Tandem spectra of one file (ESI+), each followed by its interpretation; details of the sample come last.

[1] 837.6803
146.982 11 C2H5NaO4P+
654.617 100
778.609 48 C44H86NNaO6P+ (C3H9N lost)
837.682 5 precursor
Interpretation: Probably SM 42:1;O2, C47H95N2O6P, as [M+Na]+. Estimated probability 0.83. tR 24.3 min.

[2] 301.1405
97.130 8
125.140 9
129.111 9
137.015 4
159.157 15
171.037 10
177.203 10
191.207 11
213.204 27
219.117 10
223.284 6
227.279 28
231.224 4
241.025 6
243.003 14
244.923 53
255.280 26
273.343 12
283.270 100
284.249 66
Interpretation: Ion formula C16H22NaO4+; adduct and structure open. This ion alone may not settle the call. tR 24.3 min.

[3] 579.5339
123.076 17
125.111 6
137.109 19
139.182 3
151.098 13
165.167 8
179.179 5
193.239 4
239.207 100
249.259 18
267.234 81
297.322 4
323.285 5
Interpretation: Ion formula C37H71O4+; adduct and structure open. This scan alone may not settle the call. tR 24.1 min.

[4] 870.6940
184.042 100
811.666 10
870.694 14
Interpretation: Tentative composition C50H97NO8P+. Some main peaks are unassigned, so the spectrum may be mixed. tR 24.1 min.

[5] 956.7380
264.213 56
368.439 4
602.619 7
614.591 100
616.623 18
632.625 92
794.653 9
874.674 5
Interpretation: Ion formula C54H102NO12+; adduct and structure open. This scan alone may not settle the call. tR 24.0 min.

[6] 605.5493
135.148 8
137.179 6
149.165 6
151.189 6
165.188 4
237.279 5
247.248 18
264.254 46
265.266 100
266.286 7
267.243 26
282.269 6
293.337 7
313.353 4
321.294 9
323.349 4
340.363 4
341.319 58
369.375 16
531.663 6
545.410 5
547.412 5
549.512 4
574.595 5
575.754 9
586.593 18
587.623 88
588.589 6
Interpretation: Tentative composition C39H73O4+. Some main peaks are unassigned, so the spectrum may be mixed. tR 24.3 min.

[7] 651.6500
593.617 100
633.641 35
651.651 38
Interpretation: Reads as inorganic or metal-containing ion. Estimated probability 0.65. tR 23.9 min.

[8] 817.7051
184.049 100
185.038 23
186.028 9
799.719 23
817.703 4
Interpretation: Tentatively the lipid SM 42:1;O2 (C47H95N2O6P, [M+H]+). What was isolated is the M+2 isotope of that ion. Estimated probability 0.66. tR 24.3 min.

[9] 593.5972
309.304 100
310.274 20 C19H36NO2+
327.306 31
575.564 11
Interpretation: Ion formula C38H77N2O2+; adduct and structure open. This scan alone may not settle the call. Estimated probability 0.95. tR 23.9 min.

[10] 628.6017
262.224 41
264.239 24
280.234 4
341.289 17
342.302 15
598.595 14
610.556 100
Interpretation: Ion formula C42H78NO2+; adduct and structure open. This scan alone may not settle the call. Some main peaks are unassigned, so the spectrum may be mixed. tR 23.6 min.

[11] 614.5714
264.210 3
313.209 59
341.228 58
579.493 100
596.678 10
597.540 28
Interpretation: Tentative composition C37H76NO5+. Some main peaks are unassigned, so the spectrum may be mixed. tR 24.1 min.

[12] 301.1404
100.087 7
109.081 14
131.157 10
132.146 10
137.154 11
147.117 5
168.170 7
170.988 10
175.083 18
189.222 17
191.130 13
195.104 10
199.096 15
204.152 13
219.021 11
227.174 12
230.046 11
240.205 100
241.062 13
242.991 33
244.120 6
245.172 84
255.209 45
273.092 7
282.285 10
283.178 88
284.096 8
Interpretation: Ion formula C16H22NaO4+; adduct and structure open. This ion alone may not settle the call. tR 23.8 min.

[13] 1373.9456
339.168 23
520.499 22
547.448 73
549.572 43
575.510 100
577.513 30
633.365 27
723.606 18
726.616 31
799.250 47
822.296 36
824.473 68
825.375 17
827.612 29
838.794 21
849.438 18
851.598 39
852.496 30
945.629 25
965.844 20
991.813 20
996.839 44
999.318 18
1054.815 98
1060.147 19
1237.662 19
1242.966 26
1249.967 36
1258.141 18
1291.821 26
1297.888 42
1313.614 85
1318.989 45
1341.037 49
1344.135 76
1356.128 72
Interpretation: Tentative composition C75H139O17P2+. This ion alone may not settle the call. Some main peaks are unassigned, so the spectrum may be mixed. tR 24.4 min.

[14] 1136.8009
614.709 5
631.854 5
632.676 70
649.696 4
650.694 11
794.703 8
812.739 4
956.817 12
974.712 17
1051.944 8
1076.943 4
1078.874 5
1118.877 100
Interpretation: Tentative composition C60H114NO18+. This scan alone may not settle the call. tR 23.6 min.

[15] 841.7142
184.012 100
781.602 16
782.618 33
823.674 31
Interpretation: Tentative composition C49H98N2O6P+. This scan alone may not settle the call. tR 24.2 min.

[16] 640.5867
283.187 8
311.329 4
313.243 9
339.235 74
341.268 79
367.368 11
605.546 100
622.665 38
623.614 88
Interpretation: Tentative composition C39H78NO5+. tR 24.2 min.

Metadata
Source: Homo sapiens
Acquired on: LTQ Orbitrap Velos
Material: cultured cells (lipid extract)
Strain: Huh7 cell line
Treatment: Zika virus infection
Time: 24 h post infection
Method: positive ion mode lipidomics, LC-MS/MS
Study: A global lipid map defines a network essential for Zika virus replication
Tags: lipidomics, Zika virus
Accession: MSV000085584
